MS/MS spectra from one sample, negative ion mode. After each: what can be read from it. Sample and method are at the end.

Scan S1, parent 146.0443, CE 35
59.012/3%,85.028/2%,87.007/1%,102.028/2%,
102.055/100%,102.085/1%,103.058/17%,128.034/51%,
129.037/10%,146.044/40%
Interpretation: Mass differences fit H2O to 128.034, CO2 to 102.055. Formula: undetermined. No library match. Retention time: 8.1 min.

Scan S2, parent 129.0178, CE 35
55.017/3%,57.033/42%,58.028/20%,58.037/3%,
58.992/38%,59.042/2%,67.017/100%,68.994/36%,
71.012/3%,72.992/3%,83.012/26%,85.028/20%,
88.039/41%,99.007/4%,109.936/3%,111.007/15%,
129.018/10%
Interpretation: Mass differences fit H2O to 111.007, CO2 to 85.028, CH2O2 to 83.012. Formula: undetermined. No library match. Retention time: 8.1 min.

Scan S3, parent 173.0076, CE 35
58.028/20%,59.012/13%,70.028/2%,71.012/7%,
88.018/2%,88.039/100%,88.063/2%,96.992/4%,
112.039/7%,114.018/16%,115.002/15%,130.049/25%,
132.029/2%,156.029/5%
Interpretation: Best ion formula, uncertain: C6H5O6-. This scan alone may not settle the call. Some main peaks are unassigned, so the spectrum may be mixed. Retention time: 8.1 min.

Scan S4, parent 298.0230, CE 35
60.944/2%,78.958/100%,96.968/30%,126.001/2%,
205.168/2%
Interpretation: Likely inorganic or metal-containing ion. This scan alone may not settle the call. Retention time: 8.1 min.

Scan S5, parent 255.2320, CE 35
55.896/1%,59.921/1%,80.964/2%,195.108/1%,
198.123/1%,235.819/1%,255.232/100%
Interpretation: Best ion formula, uncertain: C16H31O2-. Retention time: 8.1 min.

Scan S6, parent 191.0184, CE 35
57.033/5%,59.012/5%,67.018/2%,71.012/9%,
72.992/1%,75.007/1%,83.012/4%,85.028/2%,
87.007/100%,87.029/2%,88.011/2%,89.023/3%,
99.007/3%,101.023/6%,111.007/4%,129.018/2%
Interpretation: C6H7O7-; most likely C6H8O7 as [M-H]-. No structure assigned. Some main peaks are unassigned, so the spectrum may be mixed. Retention time: 8.2 min.

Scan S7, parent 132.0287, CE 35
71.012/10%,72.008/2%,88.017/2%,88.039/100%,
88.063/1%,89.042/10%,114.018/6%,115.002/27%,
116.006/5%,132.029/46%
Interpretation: Mass differences fit NH3 to 115.002, CO2 to 88.039. Formula: undetermined. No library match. Retention time: 8.2 min.

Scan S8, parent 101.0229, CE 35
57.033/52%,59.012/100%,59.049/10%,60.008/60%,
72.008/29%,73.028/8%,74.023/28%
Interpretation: Mass differences fit C2H2O to 59.012, CO2 to 57.033. Formula: undetermined. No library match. The spectrum may be mixed. Retention time: 8.2 min.

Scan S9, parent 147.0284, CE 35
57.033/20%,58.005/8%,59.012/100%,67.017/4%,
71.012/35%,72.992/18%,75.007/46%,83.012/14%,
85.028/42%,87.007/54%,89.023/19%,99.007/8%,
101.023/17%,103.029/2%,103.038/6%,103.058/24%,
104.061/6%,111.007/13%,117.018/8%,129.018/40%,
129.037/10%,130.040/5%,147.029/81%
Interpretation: Mass differences fit H2O to 129.018, CH2O2 to 101.023, C2H4O2 to 87.007, CH2O2 + H2O to 83.012. Formula: undetermined. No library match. Retention time: 8.3 min.

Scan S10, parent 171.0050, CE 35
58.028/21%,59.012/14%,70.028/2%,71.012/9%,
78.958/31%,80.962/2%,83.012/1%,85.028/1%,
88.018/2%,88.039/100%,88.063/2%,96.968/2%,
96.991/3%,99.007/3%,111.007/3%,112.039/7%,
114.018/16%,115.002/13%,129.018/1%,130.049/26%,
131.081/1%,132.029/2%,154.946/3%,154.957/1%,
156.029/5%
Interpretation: The ion is C3H8O6P-. This scan alone may not settle the call. Retention time: 8.3 min.

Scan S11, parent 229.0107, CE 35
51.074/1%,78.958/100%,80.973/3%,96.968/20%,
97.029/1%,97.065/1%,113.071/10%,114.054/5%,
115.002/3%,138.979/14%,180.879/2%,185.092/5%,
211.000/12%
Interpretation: The ion is C5H10O8P-. This scan alone may not settle the call. Some main peaks are unassigned, so the spectrum may be mixed. Retention time: 8.4 min.

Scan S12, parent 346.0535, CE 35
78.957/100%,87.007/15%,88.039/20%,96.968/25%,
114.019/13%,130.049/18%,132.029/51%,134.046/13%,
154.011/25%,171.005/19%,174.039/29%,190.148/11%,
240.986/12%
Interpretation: The ion is C10H13N5O7P-. This scan alone may not settle the call. Retention time: 8.4 min.

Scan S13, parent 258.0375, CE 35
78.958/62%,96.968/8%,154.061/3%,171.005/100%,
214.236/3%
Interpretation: Best ion formula, uncertain: C6H13NO8P-. This scan alone may not settle the call. Retention time: 8.4 min.

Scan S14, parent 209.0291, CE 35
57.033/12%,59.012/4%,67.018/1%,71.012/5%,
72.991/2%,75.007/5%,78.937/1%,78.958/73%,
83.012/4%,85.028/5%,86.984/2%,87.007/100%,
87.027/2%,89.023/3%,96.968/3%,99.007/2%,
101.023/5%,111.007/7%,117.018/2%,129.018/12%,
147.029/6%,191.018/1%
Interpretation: The ion is C6H9O8-. Another ion of the same compound would help confirm this. Some main peaks are unassigned, so the spectrum may be mixed. Retention time: 8.4 min.

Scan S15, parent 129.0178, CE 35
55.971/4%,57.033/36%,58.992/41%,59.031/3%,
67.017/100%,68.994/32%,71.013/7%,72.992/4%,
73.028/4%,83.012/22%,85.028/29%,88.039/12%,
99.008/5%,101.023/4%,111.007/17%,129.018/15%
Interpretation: Mass differences fit H2O to 111.007, CO2 to 85.028, CH2O2 to 83.012. Formula: undetermined. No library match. Retention time: 8.5 min.

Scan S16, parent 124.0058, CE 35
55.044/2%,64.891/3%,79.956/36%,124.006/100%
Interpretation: Likely inorganic or metal-containing ion. This scan alone may not settle the call. Retention time: 8.5 min.

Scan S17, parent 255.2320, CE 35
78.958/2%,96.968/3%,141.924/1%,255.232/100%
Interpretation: Best ion formula, uncertain: C16H31O2-. Retention time: 8.5 min.

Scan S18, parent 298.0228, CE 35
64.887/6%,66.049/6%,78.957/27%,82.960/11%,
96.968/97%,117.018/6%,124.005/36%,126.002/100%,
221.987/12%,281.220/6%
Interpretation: Likely inorganic or metal-containing ion. This scan alone may not settle the call. Retention time: 8.5 min.

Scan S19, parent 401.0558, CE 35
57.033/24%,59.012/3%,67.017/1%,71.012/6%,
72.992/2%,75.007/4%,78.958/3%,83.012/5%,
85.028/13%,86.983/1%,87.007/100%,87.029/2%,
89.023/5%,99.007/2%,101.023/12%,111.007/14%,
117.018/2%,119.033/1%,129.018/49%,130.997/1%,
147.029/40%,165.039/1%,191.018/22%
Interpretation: Best ion formula, uncertain: C12H17O15-. Another ion of the same compound would help confirm this. Retention time: 8.5 min.

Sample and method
Source: Mus musculus
MS platform: Thermo Q Exactive Orbitrap
Study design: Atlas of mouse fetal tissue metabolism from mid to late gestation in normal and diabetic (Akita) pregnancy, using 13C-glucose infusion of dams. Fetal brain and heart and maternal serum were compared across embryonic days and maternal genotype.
Genotype: Akita diabetic dam
Treatment: 13C-glucose infusion of dam for 3 hours
Health: diabetic pregnancy (hyperglycemic)
Material: fetal heart
Time: embryonic day 12
Dataset: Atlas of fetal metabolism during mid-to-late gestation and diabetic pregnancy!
